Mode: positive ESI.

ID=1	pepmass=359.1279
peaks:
	117.032   3
	123.045   11 (C7H7O2+)
	145.031   18
	146.034   3
	177.055   100 (C10H9O3+)
	178.057   13
	179.058   3
ID: Likely formula C18H18N2O6 ([M+H]+, ion C18H19N2O6+). tR 234 s.

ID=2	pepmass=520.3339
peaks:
	104.107   56 (C5H14NO+)
	105.112   6
	184.074   100
	185.076   7
	502.344   6
ID: Likely formula C26H50NO7P ([M+H]+, ion C26H51NO7P+). tR 926 s.

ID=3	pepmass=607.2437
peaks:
	328.278   31
	330.242   38
	337.187   31 (C15H29O8+)
	547.248   100
ID: Tentative composition C32H40NaO10+. A better scan would help confirm this. tR 1147 s.

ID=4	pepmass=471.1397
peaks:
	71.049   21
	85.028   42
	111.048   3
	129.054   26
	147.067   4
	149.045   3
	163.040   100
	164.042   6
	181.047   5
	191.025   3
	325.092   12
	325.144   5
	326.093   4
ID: Reads as metal adduct ion. tR 353 s.

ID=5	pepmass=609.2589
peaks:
	448.275   3
	473.239   3
	559.341   3
	577.247   4 (C31H38NaO9+ loss of CH4O)
	591.257   8 (C32H40NaO9+ loss of H2O)
	592.271   6
	609.266   100 (C32H42NaO10+ precursor)
ID: Tentative composition C32H42NaO10+. A better scan would help confirm this. tR 1206 s.

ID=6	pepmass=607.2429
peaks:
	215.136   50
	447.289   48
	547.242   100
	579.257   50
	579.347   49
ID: Tentative composition C32H40NaO10+. A better scan would help confirm this. tR 1150 s.

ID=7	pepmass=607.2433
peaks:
	323.224   36 (C19H31O4+)
	547.194   62 (C29H32NaO9+ loss of C3H8O)
	547.243   100
	579.262   67 (C31H40NaO9+ loss of CO)
ID: Tentative composition C32H40NaO10+. A better scan would help confirm this. tR 1149 s.

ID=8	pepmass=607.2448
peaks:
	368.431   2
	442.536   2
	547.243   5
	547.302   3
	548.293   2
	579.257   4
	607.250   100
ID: Tentative composition C32H40NaO10+. A better scan would help confirm this. tR 1153 s.

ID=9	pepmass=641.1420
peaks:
	177.055   27 (C10H9O3+)
	195.071   2
	303.049   100 (C15H11O7+)
	303.148   2
	304.056   13
	321.092   4 (C23H13O2+)
	339.107   3
ID: Composition C31H29O15+; not identified further. A better scan would help confirm this. tR 418 s.

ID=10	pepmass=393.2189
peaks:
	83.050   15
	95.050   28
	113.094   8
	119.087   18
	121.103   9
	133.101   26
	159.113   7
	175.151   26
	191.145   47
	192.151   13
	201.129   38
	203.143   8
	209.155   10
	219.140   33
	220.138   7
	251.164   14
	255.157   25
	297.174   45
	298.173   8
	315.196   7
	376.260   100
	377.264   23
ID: Tentative composition C24H29N2O3+. This spectrum alone may not be enough to confirm it. tR 793 s.

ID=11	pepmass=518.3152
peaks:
	86.097   8 (C5H12N+)
	86.117   4
	104.108   80 (C5H14NO+)
	124.995   4
	184.073   100 (C5H15NO4P+)
	185.080   5 (C9H13O4+)
	258.115   4
	335.263   8
	500.308   10 (C26H47NO6P+ loss of H2O)
	518.322   42 (C26H49NO7P+ precursor)
ID: Likely formula C26H48NO7P ([M+H]+, ion C26H49NO7P+). tR 863 s.

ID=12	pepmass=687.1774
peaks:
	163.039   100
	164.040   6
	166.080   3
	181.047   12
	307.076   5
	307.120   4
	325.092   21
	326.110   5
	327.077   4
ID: Tentative composition C33H33O16+. The selected precursor is its M+2 isotope peak. tR 454 s.

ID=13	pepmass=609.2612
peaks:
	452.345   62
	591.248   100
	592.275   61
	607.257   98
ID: Tentative composition C32H42NaO10+. A better scan would help confirm this. tR 1206 s.

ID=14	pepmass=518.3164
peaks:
	60.082   3
	86.097   9 (C5H12N+)
	104.108   64 (C5H14NO+)
	105.111   7
	184.074   100
	185.076   6
	187.160   3
	500.316   4
ID: Likely formula C26H48NO7P ([M+H]+, ion C26H49NO7P+). tR 861 s.

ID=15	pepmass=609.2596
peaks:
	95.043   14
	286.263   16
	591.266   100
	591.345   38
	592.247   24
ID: Tentative composition C32H42NaO10+. A better scan would help confirm this. tR 1237 s.

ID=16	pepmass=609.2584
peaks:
	591.253   100 (C32H40NaO9+ loss of H2O)
	592.240   36
	592.288   38
ID: Tentative composition C32H42NaO10+. A better scan would help confirm this. tR 1207 s.

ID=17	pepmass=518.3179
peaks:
	86.094   7
	104.107   86 (C5H14NO+)
	184.073   100 (C5H15NO4P+)
	278.200   4
	313.256   4
	471.384   5
	500.324   7
	501.312   5
	518.324   35 (C26H49NO7P+ precursor)
ID: Likely formula C26H48NO7P ([M+H]+, ion C26H49NO7P+). tR 861 s.

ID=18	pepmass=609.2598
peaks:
	504.175   3
	591.259   6 (C32H40NaO9+ loss of H2O)
	609.268   100 (C32H42NaO10+ precursor)
ID: Tentative composition C32H42NaO10+. A better scan would help confirm this. tR 1207 s.

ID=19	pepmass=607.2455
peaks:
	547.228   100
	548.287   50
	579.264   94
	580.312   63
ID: Tentative composition C32H40NaO10+. A better scan would help confirm this. tR 1150 s.

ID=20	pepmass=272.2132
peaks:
	69.069   9 (C5H9+)
	81.071   15 (C6H9+)
	93.071   16 (C7H9+)
	95.085   29 (C7H11+)
	97.101   11 (C7H13+)
	105.070   16 (C8H9+)
	107.086   17 (C8H11+)
	109.100   21 (C8H13+)
	111.082   19
	119.087   17 (C9H11+)
	121.103   12 (C9H13+)
	125.097   8
	135.117   57 (C10H15+ from *C12CC3CC(CC(C3)C1)C2)
	139.110   8
	159.116   11 (C12H15+)
	161.133   100 (C12H17+)
	175.149   21 (C13H19+ loss of C4H7N3)
	177.164   13 (C13H21+ loss of C4H5N3)
	179.144   27
	193.155   16
	201.160   17
	219.194   10
ID: Likely C1CCc2nnc(C34CC5CC(CC(C5)C3)C4)n2CC1 (C17H25N3, [M+H]+). tR 654 s.

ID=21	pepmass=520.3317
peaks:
	104.108   51 (C5H14NO+)
	105.117   6
	184.072   100 (C5H15NO4P+)
	337.273   5 (C21H37O3+)
	343.137   5
	343.172   4
	503.326   5
	520.339   48 (C26H51NO7P+ precursor)
ID: Tentatively the lipid LPC 18:2 (C26H50NO7P, [M+H]+). tR 925 s.

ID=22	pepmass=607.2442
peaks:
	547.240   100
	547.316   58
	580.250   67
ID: Tentative composition C32H40NaO10+. A better scan would help confirm this. tR 1149 s.

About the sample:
Organism: Eremophila ionantha
Acquired on: micrOTOF-Q II
Material: leaf extract
Setting: eremean
Phylogenetic clade: h3
Project: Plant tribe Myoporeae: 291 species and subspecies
